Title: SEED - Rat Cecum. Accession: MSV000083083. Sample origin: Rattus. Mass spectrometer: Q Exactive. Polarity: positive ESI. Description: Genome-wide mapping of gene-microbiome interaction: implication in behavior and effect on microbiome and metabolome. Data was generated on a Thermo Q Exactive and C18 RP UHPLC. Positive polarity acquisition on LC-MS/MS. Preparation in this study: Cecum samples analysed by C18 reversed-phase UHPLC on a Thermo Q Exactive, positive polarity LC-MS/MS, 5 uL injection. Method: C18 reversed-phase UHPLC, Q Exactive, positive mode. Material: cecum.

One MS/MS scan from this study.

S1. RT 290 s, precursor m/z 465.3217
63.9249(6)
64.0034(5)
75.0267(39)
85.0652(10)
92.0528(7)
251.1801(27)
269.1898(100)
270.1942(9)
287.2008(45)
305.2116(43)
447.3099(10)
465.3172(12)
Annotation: Tentative composition C27H45O6+. This scan alone may not settle the call. Some main peaks are unassigned, so the spectrum may be mixed.
